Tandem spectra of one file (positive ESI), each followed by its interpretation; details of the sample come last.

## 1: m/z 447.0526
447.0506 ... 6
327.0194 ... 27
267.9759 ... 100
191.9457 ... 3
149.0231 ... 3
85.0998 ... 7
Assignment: Small ions: 85.0998 C6H13+. Formula candidates: C16H19N2O9S2+ 0.09. RT 299 s.

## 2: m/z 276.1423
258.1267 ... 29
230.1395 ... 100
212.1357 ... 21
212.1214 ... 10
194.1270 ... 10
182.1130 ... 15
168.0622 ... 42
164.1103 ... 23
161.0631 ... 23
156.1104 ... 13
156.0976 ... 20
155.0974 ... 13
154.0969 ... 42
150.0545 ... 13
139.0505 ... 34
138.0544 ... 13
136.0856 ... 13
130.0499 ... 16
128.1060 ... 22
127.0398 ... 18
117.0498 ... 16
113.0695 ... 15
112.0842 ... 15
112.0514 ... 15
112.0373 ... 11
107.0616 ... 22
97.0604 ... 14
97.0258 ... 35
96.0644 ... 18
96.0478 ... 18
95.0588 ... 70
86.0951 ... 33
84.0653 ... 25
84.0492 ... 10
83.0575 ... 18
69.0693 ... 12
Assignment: Mass differences fit CH2O2 to 230.1395. Ion formula probably C12H22NO6+. This spectrum alone may not be enough to confirm it. RT 300 s.

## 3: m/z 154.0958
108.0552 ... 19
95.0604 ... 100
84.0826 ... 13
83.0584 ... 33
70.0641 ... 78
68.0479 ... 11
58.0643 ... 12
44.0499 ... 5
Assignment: Mass differences fit C2H6O to 108.0552. Fragments: 108.0552 C5H6N3+, 95.0604 C5H7N2+, 83.0584 C4H7N2+, 70.0641 C4H8N+. C7H12N3O+; most likely C7H11N3O as [M+H]+. No structure assigned. Confidence 0.89. RT 301 s.
Structure candidates for C7H11N3O [M+H]+, most likely first: N-Acetylhistamine, CC(=O)NCCc1c[nH]cn1 44%; not listed 56%

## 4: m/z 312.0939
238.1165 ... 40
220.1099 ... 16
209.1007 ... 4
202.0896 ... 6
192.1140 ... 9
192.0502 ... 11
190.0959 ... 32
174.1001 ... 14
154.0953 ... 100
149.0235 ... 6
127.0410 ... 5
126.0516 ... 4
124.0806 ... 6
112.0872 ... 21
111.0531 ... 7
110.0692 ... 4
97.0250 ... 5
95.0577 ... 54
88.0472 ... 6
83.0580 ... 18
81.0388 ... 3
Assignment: C11H19KN3O5+; most likely C11H19N3O5 as [M+K]+. No structure assigned. This ion alone may not settle the call. Confidence 0.90. RT 301 s.

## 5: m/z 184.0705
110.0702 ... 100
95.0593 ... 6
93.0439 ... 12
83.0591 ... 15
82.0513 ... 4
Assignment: Mass differences fit C2H2O3 to 110.0702. Fragment formulas: 110.0702 C5H8N3+, 95.0593 C5H7N2+, 93.0439 C5H5N2+, 83.0591 C4H7N2+. [M+H]+ of C7H9N3O3; best candidate, uncertain: 2-formamido-3-(1H-imidazol-5-yl)propanoic acid, O=CNC(Cc1cnc[nH]1)C(=O)O. Class: Carboxylic acids and derivatives. Confidence 0.64. RT 302 s.
Structure candidates for C7H9N3O3 [M+H]+, most likely first: 2-formamido-3-(1H-imidazol-5-yl)propanoic acid, O=CNC(Cc1cnc[nH]1)C(=O)O 64%; not listed 36%

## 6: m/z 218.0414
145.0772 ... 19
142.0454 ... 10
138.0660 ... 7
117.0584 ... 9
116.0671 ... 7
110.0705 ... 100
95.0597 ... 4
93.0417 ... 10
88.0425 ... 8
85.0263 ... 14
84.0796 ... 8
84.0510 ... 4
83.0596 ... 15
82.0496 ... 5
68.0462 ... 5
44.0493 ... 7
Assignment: Small ions: 44.0493 C2H6N+. Formula candidates: C4H13NO7P+ 0.10; C6H8N3O6+ 0.09. RT 302 s.

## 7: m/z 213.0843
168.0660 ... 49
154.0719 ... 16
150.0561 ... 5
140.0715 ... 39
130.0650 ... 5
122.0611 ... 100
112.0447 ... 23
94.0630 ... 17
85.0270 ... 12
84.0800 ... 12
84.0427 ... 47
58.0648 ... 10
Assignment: Mass differences fit C5H7NO3 to 84.0427. Small ions: 140.0715 C7H10NO2+, 84.0800 C5H10N+, 58.0648 C3H8N+. Formula candidates: C9H13N2O4+ 0.64. If right, neutral C9H12N2O4, [M+H]+. RT 303 s.

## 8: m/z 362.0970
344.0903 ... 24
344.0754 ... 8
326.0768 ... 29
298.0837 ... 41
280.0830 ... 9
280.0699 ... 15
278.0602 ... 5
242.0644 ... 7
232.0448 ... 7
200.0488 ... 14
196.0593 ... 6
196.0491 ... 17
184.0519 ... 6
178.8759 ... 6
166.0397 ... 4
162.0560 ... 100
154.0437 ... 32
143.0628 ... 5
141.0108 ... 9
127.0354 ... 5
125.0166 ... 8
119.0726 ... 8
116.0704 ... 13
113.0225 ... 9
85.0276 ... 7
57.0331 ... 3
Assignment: Mass differences fit 2 H2O to 326.0768, CH2O2 + H2O to 298.0837. Small ions: 116.0704 C5H10NO2+. Formula candidates: C13H20N3O7S+ 0.11. RT 303 s.

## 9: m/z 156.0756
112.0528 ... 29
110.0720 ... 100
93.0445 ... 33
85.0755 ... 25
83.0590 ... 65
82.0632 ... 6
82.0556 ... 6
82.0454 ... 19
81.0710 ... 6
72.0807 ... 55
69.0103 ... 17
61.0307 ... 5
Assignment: Main product ions: 110.0720 C5H8N3+, 83.0590 C4H7N2+. [M+H]+ of C6H9N3O2, probably histidine, NC(Cc1c[nH]cn1)C(=O)O. Class: Carboxylic acids and derivatives. Confidence 0.87. RT 303 s.
Structure candidates for C6H9N3O2 [M+H]+, most likely first: histidine, NC(Cc1c[nH]cn1)C(=O)O 87%; not listed 13%

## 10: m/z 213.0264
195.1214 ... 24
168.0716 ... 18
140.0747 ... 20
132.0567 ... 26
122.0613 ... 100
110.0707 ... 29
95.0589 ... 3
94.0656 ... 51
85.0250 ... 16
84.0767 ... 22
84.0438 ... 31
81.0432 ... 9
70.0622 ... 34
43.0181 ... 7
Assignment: Small ions: 43.0181 C2H3O+. RT 303 s.

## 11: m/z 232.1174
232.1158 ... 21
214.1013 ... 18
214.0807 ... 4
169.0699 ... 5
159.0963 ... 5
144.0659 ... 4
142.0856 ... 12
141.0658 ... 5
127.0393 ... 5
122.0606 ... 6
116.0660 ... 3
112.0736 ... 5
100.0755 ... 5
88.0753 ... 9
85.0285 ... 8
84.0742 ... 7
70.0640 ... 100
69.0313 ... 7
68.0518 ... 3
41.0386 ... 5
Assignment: Mass differences fit C6H10O5 to 70.0640. Small ions: 88.0753 C4H10NO+, 85.0285 C4H5O2+, 70.0640 C4H8N+. Formula candidates: C10H18NO5+ 0.40. RT 303 s.

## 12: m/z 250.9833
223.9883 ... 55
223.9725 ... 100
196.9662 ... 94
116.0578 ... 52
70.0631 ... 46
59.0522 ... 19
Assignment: Mass differences fit HCN to 223.9725. RT 304 s.

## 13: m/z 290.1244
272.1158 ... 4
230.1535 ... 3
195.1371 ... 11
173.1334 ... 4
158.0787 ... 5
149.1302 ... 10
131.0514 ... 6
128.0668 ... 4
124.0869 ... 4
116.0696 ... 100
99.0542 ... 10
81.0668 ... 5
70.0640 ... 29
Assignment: Small ions: 116.0696 C5H10NO2+, 70.0640 C4H8N+. RT 304 s.

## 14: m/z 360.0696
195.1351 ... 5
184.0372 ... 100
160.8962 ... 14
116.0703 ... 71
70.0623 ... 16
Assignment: Mass differences fit C6H8O6 to 184.0372. Small ions: 116.0703 C5H10NO2+. Formula candidates: C12H19NNaO8S+ 0.24. RT 304 s.

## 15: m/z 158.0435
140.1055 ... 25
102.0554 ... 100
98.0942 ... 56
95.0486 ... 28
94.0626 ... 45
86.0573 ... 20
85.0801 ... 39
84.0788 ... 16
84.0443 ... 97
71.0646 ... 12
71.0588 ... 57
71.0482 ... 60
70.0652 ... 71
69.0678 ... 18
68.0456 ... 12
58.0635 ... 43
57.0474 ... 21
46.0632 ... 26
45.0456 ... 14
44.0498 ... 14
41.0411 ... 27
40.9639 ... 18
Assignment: Mass differences fit C2H2O3 to 84.0443. Fragments: 102.0554 C4H8NO2+, 84.0443 C4H6NO+, 71.0482 C4H7O+, 70.0652 C4H8N+, 58.0635 C3H8N+, 44.0498 C2H6N+. Ion formula probably C6H8NO4+. RT 304 s.

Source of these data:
Preparation in this study: UPLC-QTOF-MS of vinegar, positive mode.
Study design: Metabolites in vinegar were profiled by UPLC-QTOF-MS.
Method: positive mode UPLC-QTOF
Run type: pooled QC
Title: Analysis of metabolites in vinegar using UPLC-Qtof-MS
Keywords: vinegar
